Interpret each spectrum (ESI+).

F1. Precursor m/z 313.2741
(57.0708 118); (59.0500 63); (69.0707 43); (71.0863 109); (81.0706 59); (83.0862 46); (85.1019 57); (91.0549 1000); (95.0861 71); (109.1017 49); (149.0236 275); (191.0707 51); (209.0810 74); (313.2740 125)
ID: A weak lead: MG 16:0, C19H38O4, [M+H-H2O]+. (p = 0.56) The spectrum may be mixed. RT = 20.3 min Collision energy 27.5.
Fragment ions: 57.0708 = C4H9+; 59.0500 = C3H7O+; 69.0707 = C5H9+; 71.0863 = C5H11+; 81.0706 = C6H9+; 83.0862 = C6H11+; 85.1019 = C6H13+; 91.0549 = C7H7+; 95.0861 = C7H11+; 109.1017 = C8H13+; 313.2740 = precursor

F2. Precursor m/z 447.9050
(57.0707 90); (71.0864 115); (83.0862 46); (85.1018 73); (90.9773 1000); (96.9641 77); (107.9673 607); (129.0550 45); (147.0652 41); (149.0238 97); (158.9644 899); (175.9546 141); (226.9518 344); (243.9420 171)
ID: Reads as inorganic or metal-containing ion. (p = 0.80). RT = 20.3 min Collision energy 27.5.

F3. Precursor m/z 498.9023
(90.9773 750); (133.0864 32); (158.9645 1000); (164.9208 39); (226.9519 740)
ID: Reads as inorganic or metal-containing ion. (p = 0.80). RT = 20.3 min Collision energy 27.5.

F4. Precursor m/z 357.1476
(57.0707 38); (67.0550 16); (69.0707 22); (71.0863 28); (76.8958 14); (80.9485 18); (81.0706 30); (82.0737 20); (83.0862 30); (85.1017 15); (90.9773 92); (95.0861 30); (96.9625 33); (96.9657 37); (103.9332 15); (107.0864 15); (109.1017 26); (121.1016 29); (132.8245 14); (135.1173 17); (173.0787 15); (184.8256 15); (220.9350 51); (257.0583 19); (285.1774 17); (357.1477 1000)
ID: Low-mass fragments fit 135.1173 C10H15+, 121.1016 C9H13+, 109.1017 C8H13+, 107.0864 C8H11+, 95.0861 C7H11+, 85.1017 C6H13+, 83.0862 C6H11+, 81.0706 C6H9+, 71.0863 C5H11+, 69.0707 C5H9+, 67.0550 C5H7+. RT = 20.4 min Collision energy 27.5.

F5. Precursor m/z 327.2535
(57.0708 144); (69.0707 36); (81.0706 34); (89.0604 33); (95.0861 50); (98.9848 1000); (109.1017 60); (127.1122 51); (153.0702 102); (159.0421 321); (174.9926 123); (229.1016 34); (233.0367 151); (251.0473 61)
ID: The ion is C19H35O4+. Possibly formed in the source. The spectrum may be mixed. RT = 20.4 min Collision energy 27.5.

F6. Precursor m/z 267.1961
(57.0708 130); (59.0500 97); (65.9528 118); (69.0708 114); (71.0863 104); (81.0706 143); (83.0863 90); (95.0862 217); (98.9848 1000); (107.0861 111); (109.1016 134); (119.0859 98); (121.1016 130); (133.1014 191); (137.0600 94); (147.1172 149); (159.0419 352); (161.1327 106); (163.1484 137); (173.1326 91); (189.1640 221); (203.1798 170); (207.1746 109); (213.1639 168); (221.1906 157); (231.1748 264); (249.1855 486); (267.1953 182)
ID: The ion is C16H27O3+. (p = 0.96). RT = 20.4 min Collision energy 27.5.
Fragment ions: 57.0708 = C4H9+; 59.0500 = C3H7O+; 69.0708 = C5H9+ (loss of C11H18O3); 71.0863 = C5H11+ (loss of C11H16O3); 81.0706 = C6H9+ (loss of C10H18O3); 83.0863 = C6H11+ (loss of C10H16O3); 95.0862 = C7H11+ (loss of C9H16O3); 107.0861 = C8H11+ (loss of C8H16O3); 109.1016 = C8H13+ (loss of C8H14O3); 119.0859 = C9H11+ (loss of C7H16O3); 121.1016 = C9H13+ (loss of C7H14O3); 133.1014 = C10H13+ (loss of C6H14O3); 137.0600 = C8H9O2+ (loss of C8H18O); 147.1172 = C11H15+ (loss of C5H12O3); 161.1327 = C12H17+ (loss of C4H10O3); 163.1484 = C12H19+ (loss of C4H8O3); 173.1326 = C13H17+ (loss of C3H10O3); 189.1640 = C14H21+ (loss of C2H6O3); 203.1798 = C15H23+ (loss of CH2O2 + H2O); 207.1746 = C14H23O+ (loss of C2H4O2); 213.1639 = C16H21+ (loss of 3 H2O); 221.1906 = C15H25O+ (loss of CH2O2); 231.1748 = C16H23O+ (loss of 2 H2O); 249.1855 = C16H25O2+ (loss of H2O); 267.1953 = precursor

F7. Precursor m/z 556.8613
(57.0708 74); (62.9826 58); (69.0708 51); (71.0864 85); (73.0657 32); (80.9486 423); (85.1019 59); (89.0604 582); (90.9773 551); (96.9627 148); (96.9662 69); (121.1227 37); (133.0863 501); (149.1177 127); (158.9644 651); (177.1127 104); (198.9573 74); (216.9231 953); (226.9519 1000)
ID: Reads as inorganic or metal-containing ion. (p = 0.80). RT = 20.4 min Collision energy 27.5.

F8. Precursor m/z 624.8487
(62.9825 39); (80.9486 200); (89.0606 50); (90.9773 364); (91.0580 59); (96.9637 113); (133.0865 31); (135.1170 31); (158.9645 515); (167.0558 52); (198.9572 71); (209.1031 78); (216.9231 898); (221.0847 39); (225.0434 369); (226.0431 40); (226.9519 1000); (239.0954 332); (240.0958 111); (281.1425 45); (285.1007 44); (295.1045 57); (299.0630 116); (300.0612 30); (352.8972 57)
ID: Reads as inorganic or metal-containing ion. (p = 0.80). RT = 20.4 min Collision energy 27.5.

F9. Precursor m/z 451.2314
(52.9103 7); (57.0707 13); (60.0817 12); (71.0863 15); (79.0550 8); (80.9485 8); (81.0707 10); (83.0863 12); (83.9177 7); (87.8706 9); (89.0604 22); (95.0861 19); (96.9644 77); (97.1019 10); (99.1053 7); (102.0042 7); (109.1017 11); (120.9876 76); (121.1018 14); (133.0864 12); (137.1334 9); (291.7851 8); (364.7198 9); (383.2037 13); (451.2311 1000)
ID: The ion is C22H36NaO8+. This ion alone may not settle the call. RT = 20.4 min Collision energy 27.5.

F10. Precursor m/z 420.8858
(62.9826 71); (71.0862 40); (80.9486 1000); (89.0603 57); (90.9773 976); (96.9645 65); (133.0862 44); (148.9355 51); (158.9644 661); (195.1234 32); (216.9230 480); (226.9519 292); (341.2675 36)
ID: Reads as inorganic or metal-containing ion. (p = 0.80). RT = 20.4 min Collision energy 27.5.

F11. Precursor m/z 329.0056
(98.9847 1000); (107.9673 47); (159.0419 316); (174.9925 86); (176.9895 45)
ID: Tentative composition C9H19Cl3O4P+. The selected precursor is its M+2 isotope peak. RT = 20.4 min Collision energy 27.5.

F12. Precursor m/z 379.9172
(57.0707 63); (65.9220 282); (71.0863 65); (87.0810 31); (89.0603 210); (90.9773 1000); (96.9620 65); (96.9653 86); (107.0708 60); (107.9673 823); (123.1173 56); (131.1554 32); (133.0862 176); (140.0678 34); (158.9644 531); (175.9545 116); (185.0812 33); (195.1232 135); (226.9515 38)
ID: Reads as salt cluster ion (C4H4NO11Na6+). (p = 0.87). RT = 20.4 min Collision energy 27.5.

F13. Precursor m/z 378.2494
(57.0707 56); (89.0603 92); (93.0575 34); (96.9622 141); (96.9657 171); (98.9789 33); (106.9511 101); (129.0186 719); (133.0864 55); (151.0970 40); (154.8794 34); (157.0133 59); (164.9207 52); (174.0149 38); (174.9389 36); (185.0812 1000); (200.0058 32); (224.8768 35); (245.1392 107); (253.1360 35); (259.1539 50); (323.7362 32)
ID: [M+NH4]+ of C18H32O7, probably Tributyl citrate, CCCCOC(=O)CC(O)(CC(=O)OCCCC)C(=O)OCCCC. Likely class: Carboxylic acids and derivatives. (p = 0.71). RT = 20.4 min Collision energy 27.5.
Fragment ions: 57.0707 = C4H9+; 89.0603 = C4H9O2+; 129.0186 = C5H5O4+; 133.0864 = C6H13O3+; 157.0133 = C6H5O5+; 185.0812 = C9H13O4+ (loss of C9H23NO3); 245.1392 = C12H21O5+ (loss of C6H15NO2)
Structure candidates for C18H32O7 [M+NH4]+, most likely first: Tributyl citrate, CCCCOC(=O)CC(O)(CC(=O)OCCCC)C(=O)OCCCC, p=0.71; tris(2-methylpropyl) 2-hydroxypropane-1,2,3-tricarboxylate, CC(C)COC(=O)CC(O)(CC(=O)OCC(C)C)C(=O)OCC(C)C, p=0.05; dibutyl 2-(1-butylperoxyethenyl)-2-hydroxybutanedioate, C=C(OOCCCC)C(O)(CC(=O)OCCCC)C(=O)OCCCC, p=0.03; other, p=0.21

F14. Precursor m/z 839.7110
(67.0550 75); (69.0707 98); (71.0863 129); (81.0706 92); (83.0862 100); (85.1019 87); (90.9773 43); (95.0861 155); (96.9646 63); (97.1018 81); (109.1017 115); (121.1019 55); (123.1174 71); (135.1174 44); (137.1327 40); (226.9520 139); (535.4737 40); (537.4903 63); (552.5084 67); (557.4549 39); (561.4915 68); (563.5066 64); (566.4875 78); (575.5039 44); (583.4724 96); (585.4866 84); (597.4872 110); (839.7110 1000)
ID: Tentative composition C52H96NaO6+. RT = 20.4 min Collision energy 27.5.
Fragment ions: 67.0550 = C5H7+; 69.0707 = C5H9+; 71.0863 = C5H11+; 81.0706 = C6H9+; 83.0862 = C6H11+; 85.1019 = C6H13+; 95.0861 = C7H11+; 97.1018 = C7H13+; 109.1017 = C8H13+; 121.1019 = C9H13+; 123.1174 = C9H15+; 135.1174 = C10H15+; 137.1327 = C10H17+; 537.4903 = C34H65O4+; 557.4549 = C34H62NaO4+; 561.4915 = C36H65O4+; 563.5066 = C36H67O4+; 583.4724 = C36H64NaO4+; 585.4866 = C36H66NaO4+; 597.4872 = C37H66NaO4+; 839.7110 = precursor

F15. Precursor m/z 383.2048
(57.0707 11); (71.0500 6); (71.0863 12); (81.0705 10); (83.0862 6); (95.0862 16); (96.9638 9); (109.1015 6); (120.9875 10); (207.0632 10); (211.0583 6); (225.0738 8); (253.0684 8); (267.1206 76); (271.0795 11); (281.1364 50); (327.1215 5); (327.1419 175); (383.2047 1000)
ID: [M+Na]+ of C18H32O7, probably Tributyl citrate, CCCCOC(=O)CC(O)(CC(=O)OCCCC)C(=O)OCCCC. Likely class: Carboxylic acids and derivatives. (p = 0.89). RT = 20.5 min Collision energy 27.5.
Fragment ions: 57.0707 = C4H9+; 71.0863 = C5H11+; 81.0705 = C6H9+; 95.0862 = C7H11+; 207.0632 = C9H12NaO4+ (loss of C9H20O3); 225.0738 = C9H14NaO5+ (loss of C9H18O2); 267.1206 = C12H20NaO5+ (loss of C6H12O2); 271.0795 = C10H16NaO7+ (loss of C8H16); 281.1364 = C13H22NaO5+ (loss of C5H10O2); 327.1419 = C14H24NaO7+ (loss of C4H8); 383.2047 = precursor
Structure candidates for C18H32O7 [M+Na]+, most likely first: Tributyl citrate, CCCCOC(=O)CC(O)(CC(=O)OCCCC)C(=O)OCCCC, p=0.89; tris(2-methylpropyl) 2-hydroxypropane-1,2,3-tricarboxylate, CC(C)COC(=O)CC(O)(CC(=O)OCC(C)C)C(=O)OCC(C)C, p=0.06; other, p=0.05

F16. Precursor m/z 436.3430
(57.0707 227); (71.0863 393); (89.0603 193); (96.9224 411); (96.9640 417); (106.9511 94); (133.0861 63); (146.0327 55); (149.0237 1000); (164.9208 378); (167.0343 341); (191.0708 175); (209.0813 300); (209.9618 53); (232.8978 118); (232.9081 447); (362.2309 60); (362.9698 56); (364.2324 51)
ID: Tentatively Diisononyl phthalate, CC(C)CCCCCCOC(=O)c1ccccc1C(=O)OCCCCCCC(C)C or a related isomer (C26H42O4, [M+NH4]+). Likely class: Benzene and substituted derivatives. (p = 0.66). RT = 20.5 min Collision energy 27.5.
Fragment ions: 57.0707 = C4H9+; 71.0863 = C5H11+; 149.0237 = C8H5O3+; 167.0343 = C8H7O4+; 191.0708 = C11H11O3+; 209.0813 = C11H13O4+
Structure candidates for C26H42O4 [M+NH4]+, most likely first: Diisononyl phthalate, CC(C)CCCCCCOC(=O)c1ccccc1C(=O)OCCCCCCC(C)C, p=0.26; 3-O-pentadecyl 1-O-propyl benzene-1,3-dicarboxylate, CCCCCCCCCCCCCCCOC(=O)c1cccc(C(=O)OCCC)c1, p=0.03; Dinonyl phthalate, CCCCCCCCCOC(=O)c1ccccc1C(=O)OCCCCCCCCC, p=0.03; Octyl decyl phthalate, CCCCCCCCCCOC(=O)c1ccccc1C(=O)OCCCCCCCC, p=0.03; other, p=0.65

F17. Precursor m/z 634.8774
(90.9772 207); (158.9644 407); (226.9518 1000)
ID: Reads as inorganic or metal-containing ion. (p = 0.80). RT = 20.5 min Collision energy 27.5.

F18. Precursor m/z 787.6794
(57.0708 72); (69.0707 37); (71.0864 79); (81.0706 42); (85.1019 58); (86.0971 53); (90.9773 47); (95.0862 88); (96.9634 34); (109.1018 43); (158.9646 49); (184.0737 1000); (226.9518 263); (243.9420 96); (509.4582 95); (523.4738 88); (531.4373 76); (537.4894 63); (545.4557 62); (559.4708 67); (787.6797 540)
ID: Low-mass fragments fit 95.0862 C7H11+, 86.0971 C5H12N+, 85.1019 C6H13+, 71.0864 C5H11+. RT = 20.5 min Collision energy 27.5.

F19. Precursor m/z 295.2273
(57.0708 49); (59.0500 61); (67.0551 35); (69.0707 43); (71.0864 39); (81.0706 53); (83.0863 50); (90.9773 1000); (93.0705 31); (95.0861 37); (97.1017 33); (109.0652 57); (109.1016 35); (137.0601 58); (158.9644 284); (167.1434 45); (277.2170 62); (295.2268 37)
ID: C18H31O3+; most likely C18H30O3 as [M+H]+. No structure assigned. Some main peaks are unassigned, so the spectrum may be mixed. The spectrum may be mixed. RT = 20.5 min Collision energy 27.5.

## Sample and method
Species: Homo sapiens
MS platform: Thermo Q Exactive Orbitrap
This injection: material: adipose tissue; clinical group: healthy; extract: acetonitrile phase (polar lipids); chromatography: Reversed phase; Thermo Accucore C18 (150 x 2.1mm,2.6um); extraction phase: ACN; sample source: Abdominal WAT
Project: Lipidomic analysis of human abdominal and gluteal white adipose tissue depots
